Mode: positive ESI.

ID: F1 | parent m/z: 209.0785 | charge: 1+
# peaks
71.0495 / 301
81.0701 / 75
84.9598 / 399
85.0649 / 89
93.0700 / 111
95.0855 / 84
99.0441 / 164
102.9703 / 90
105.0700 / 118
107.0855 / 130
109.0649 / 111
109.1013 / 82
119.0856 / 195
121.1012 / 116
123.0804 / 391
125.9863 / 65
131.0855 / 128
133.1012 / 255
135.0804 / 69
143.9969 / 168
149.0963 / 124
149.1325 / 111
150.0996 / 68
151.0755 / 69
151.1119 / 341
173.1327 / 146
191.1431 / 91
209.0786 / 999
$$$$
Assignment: Peaks explained: 107.0855 C8H11+, 99.0441 C5H7O2+, 71.0495 C4H7O+. Tentative composition C9H14NaO4+. Estimated probability 0.56. RT 2.1 min.

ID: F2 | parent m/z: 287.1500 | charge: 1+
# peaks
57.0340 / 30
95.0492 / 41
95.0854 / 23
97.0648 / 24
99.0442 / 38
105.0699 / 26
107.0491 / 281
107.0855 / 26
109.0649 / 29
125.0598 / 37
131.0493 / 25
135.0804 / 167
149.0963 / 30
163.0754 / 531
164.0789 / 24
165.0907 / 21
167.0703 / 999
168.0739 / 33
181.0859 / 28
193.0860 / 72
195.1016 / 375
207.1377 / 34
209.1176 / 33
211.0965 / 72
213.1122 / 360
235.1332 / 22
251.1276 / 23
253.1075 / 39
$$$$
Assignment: Fragment formulas: 213.1122 C11H17O4+, 195.1016 C11H15O3+, 167.0703 C9H11O3+. C14H23O6+; most likely C14H22O6 as [M+H]+. No structure assigned. Estimated probability 0.86. RT 2.0 min.
Chance of each structure for C14H22O6 [M+H]+: COc1cc(CCCO)cc(OC)c1OC(CO)CO: 14%; other: 86%

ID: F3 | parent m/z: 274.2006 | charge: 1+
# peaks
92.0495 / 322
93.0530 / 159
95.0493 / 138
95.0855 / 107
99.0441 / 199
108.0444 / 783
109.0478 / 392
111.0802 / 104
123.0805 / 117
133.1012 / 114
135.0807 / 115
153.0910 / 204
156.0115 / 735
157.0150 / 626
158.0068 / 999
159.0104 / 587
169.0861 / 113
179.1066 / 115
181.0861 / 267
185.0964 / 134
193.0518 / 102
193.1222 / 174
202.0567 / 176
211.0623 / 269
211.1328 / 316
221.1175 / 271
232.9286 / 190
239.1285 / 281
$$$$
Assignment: Tentative composition C14H28NO4+. A better scan would help confirm this. Much of the strong signal is not assigned to this ion. RT 2.1 min.

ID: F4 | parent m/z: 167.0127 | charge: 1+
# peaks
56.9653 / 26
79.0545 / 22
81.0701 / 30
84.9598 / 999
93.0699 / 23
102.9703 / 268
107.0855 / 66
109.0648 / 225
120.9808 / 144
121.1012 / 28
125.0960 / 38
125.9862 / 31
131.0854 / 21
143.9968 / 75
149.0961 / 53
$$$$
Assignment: Likely calcium adduct ion: CaC5H7N2O2+. Estimated probability 0.54. RT 2.0 min.

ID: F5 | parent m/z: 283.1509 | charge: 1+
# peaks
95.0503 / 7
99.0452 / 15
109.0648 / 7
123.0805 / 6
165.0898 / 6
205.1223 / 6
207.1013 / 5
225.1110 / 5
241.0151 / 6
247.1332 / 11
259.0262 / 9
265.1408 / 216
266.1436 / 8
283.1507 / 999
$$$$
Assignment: Precursor loses H2O to 265.1408. C13H24NaO5+; most likely C13H24O5 as [M+Na]+. No structure assigned. Estimated probability 0.81. RT 2.0 min.

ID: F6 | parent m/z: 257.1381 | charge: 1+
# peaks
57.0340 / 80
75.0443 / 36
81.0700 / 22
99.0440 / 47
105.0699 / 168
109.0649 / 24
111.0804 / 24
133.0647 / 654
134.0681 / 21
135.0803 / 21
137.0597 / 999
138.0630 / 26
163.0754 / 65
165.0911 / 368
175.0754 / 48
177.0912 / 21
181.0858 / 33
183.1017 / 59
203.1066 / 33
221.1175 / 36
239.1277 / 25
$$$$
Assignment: Fragments: 165.0911 C10H13O2+, 137.0597 C8H9O2+, 133.0647 C9H9O+. [M+H]+ of C13H20O5; best candidate, uncertain: 2-[4-(3-Hydroxypropyl)-2-methoxyphenoxy]-1,3-propanediol, COc1cc(CCCO)ccc1OC(CO)CO. Class: Phenol ethers. Estimated probability 0.64. RT 2.0 min.
Chance of each structure for C13H20O5 [M+H]+: 2-[4-(3-Hydroxypropyl)-2-methoxyphenoxy]-1,3-propanediol, COc1cc(CCCO)ccc1OC(CO)CO: 64%; other: 36%

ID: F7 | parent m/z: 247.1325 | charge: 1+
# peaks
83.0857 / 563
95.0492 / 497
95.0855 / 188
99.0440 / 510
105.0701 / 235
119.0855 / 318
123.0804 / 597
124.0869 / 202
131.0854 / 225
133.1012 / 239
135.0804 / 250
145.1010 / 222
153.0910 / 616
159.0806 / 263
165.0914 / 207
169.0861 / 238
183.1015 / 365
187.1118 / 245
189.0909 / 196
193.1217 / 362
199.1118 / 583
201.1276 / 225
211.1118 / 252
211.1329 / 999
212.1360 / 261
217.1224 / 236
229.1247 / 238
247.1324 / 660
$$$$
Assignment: Precursor loses CH2O to 217.1224, 2 H2O to 211.1118, C2H4O2 to 187.1118, C6H6 to 169.0861. Fragment formulas: 199.1118 C14H15O+, 183.1015 C10H15O3+, 153.0910 C9H13O2+, 99.0440 C5H7O2+, 95.0492 C6H7O+, 83.0857 C6H11+. Composition C15H19O3+; not identified further. Estimated probability 1.00. RT 2.1 min.

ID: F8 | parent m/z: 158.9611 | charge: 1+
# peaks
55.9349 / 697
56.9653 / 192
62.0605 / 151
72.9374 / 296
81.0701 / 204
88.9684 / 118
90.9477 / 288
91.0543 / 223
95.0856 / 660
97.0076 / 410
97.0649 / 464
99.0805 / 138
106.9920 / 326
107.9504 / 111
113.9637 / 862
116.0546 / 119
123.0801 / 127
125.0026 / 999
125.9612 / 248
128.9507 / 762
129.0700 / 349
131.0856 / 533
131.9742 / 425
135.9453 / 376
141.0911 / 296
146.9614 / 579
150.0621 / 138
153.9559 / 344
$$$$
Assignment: Likely iron adduct ion: FeC3H5NO3+. Estimated probability 0.97. RT 2.1 min.

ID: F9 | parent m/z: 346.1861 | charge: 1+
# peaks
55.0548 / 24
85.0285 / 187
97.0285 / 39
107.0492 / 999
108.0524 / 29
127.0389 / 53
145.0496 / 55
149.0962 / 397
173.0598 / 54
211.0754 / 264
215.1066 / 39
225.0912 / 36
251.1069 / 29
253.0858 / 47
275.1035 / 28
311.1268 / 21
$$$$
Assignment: Peaks explained: 149.0962 C10H13O+, 107.0492 C7H7O+. Tentatively Rhododendrin, CC(CCc1ccc(O)cc1)OC1OC(CO)C(O)C(O)C1O or a related isomer (C16H24O7, [M+NH4]+). Class: Fatty Acyls. Estimated probability 0.69. RT 2.1 min.
Chance of each structure for C16H24O7 [M+NH4]+: Rhododendrin, CC(CCc1ccc(O)cc1)OC1OC(CO)C(O)C(O)C1O: 69%; CC(O)CCc1ccc(OC2OC(CO)C(O)C(O)C2O)cc1: 6%; other: 25%

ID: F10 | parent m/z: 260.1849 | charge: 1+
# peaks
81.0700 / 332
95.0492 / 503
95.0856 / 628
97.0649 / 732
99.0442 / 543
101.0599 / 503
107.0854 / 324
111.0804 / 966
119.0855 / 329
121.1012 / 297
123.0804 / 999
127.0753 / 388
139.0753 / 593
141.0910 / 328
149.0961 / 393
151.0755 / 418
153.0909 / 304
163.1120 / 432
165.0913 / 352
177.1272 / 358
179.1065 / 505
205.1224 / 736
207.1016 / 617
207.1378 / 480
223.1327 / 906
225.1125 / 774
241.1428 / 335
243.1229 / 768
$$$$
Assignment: Fragment formulas: 111.0804 C7H11O+, 97.0649 C6H9O+, 95.0856 C7H11+. C13H26NO4+; most likely C13H22O4 as [M+NH4]+. No structure assigned. Estimated probability 0.77. RT 2.0 min.

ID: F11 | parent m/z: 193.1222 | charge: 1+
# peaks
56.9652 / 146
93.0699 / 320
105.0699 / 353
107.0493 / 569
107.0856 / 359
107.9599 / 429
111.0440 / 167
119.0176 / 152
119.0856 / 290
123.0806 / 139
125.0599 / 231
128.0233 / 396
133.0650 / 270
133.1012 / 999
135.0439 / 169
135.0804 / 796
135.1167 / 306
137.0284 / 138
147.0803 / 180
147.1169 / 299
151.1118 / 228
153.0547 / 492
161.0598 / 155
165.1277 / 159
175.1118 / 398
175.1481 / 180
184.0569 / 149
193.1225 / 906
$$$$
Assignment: Precursor loses H2O to 175.1118, C2H2O to 151.1118, CH2O2 to 147.1169, C5H8 to 125.0599. Main product ions: 175.1118 C12H15O+, 135.0804 C9H11O+, 107.0856 C8H11+, 107.0493 C7H7O+, 105.0699 C8H9+, 93.0699 C7H9+. C12H17O2+; most likely C12H16O2 as [M+H]+. No structure assigned. Estimated probability 0.75. RT 2.1 min.

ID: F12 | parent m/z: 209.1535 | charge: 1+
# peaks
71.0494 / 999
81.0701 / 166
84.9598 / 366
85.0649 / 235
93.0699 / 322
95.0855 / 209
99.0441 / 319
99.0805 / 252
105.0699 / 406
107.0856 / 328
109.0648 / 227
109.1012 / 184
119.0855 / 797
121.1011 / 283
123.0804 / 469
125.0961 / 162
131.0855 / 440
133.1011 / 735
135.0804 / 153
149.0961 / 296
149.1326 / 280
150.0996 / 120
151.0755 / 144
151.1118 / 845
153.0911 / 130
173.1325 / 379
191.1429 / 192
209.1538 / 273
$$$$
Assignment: Precursor loses H2O to 191.1429, 2 H2O to 173.1325, C4H8 to 153.0911, C2H4O2 to 149.1326. Fragments: 151.1118 C10H15O+, 71.0494 C4H7O+. C13H21O2+; most likely C13H20O2 as [M+H]+. No structure assigned. Estimated probability 0.78. RT 2.1 min.
Chance of each structure for C13H20O2 [M+H]+: CC(=O)C=CC12OC1(C)CCCC2(C)C: 9%; 3,5,5-trimethyl-4-(3-oxobutyl)cyclohex-2-en-1-one, CC(=O)CCC1C(C)=CC(=O)CC1(C)C: 9%; other: 82%

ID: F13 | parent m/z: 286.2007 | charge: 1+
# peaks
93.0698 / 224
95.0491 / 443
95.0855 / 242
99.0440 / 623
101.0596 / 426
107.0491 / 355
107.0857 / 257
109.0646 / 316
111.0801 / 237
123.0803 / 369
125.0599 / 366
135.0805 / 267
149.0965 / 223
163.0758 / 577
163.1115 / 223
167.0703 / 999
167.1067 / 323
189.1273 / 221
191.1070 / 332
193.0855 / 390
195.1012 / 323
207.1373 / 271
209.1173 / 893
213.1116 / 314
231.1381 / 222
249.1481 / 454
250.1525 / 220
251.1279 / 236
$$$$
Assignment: Main product ions: 209.1173 C12H17O3+, 125.0599 C7H9O2+, 107.0491 C7H7O+, 101.0596 C5H9O2+, 99.0440 C5H7O2+, 95.0491 C6H7O+. C15H28NO4+; most likely C15H24O4 as [M+NH4]+. No structure assigned. Estimated probability 0.78. RT 2.0 min.

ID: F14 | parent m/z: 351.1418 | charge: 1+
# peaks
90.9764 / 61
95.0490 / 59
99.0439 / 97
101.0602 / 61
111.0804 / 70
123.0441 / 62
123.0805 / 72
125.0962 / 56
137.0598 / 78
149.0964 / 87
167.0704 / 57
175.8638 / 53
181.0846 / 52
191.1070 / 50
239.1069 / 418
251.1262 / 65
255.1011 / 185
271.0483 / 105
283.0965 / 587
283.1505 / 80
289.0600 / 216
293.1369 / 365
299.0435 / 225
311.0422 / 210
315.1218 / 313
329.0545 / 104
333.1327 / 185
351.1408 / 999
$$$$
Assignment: Precursor loses H2O to 333.1327, 2 H2O to 315.1218. Low-mass fragments fit 101.0602 C5H9O2+. Tentative formulas, best first: C18H23O7+ (71% of fragment height). RT 2.0 min.

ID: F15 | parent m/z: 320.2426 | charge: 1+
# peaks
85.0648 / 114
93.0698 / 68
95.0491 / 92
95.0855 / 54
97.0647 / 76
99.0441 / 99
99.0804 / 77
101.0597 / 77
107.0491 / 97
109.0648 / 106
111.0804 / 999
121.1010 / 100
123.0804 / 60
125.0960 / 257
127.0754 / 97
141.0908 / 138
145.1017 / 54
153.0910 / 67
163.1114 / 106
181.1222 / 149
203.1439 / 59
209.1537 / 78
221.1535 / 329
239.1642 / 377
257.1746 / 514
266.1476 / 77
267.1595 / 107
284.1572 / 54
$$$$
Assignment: C16H34NO5+; most likely C16H30O5 as [M+NH4]+. No structure assigned. Estimated probability 0.85. RT 2.1 min.

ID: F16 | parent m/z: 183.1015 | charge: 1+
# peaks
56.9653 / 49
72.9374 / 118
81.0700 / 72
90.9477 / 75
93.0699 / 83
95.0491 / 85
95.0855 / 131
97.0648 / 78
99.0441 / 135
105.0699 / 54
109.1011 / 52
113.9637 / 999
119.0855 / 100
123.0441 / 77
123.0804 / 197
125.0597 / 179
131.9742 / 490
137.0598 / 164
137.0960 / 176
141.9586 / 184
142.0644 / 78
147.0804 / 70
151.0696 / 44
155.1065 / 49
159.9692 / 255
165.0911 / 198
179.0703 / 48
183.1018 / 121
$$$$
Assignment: Precursor loses H2O to 165.0911, CH2O2 to 137.0960, C2H6O to 137.0598, CH2O2 + H2O to 119.0855. Assigned ions: 165.0911 C10H13O2+, 137.0960 C9H13O+, 137.0598 C8H9O2+, 125.0597 C7H9O2+. C10H15O3+; most likely C10H14O3 as [M+H]+. No structure assigned. Much of the strong signal is not assigned to this ion. RT 2.0 min.

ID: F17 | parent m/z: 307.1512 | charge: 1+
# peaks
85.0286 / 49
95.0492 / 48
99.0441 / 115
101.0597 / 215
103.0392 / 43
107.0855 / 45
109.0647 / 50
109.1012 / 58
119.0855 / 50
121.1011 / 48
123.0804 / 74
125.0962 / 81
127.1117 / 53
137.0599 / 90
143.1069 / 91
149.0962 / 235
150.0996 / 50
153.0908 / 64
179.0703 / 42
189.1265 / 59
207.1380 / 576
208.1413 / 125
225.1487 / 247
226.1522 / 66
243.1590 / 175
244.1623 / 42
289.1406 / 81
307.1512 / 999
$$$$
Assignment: Precursor loses H2O to 289.1406. Assigned ions: 243.1590 C13H23O4+, 225.1487 C13H21O3+, 207.1380 C13H19O2+, 149.0962 C10H13O+, 101.0597 C5H9O2+, 99.0441 C5H7O2+. C15H24NaO5+; most likely C15H24O5 as [M+Na]+. No structure assigned. Estimated probability 0.78. RT 2.0 min.

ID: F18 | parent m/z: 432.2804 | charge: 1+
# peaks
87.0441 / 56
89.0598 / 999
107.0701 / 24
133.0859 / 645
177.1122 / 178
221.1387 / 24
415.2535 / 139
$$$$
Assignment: Precursor loses NH3 to 415.2535. Peaks explained: 415.2535 C18H39O10+, 177.1122 C8H17O4+, 89.0598 C4H9O2+, 87.0441 C4H7O2+. [M+NH4]+ of C18H38O10, probably Nonaethylene glycol, OCCOCCOCCOCCOCCOCCOCCOCCOCCO. Class: Organooxygen compounds. Estimated probability 0.88. RT 2.1 min.
Chance of each structure for C18H38O10 [M+NH4]+: Nonaethylene glycol, OCCOCCOCCOCCOCCOCCOCCOCCOCCO: 88%; other: 12%

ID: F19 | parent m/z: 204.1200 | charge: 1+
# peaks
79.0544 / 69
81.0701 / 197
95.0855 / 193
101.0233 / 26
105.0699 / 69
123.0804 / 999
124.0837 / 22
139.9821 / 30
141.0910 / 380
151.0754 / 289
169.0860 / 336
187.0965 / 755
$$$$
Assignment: Unassigned. RT 2.0 min.

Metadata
Sample origin: Homo sapiens
Instrument: Q Exactive
Extract: ethanol-water (9:1)
Clinical group: healthy
Material: arm skin
Method: C18 positive ESI, Q Exactive
Title: Amerindians UrbanizationGradient
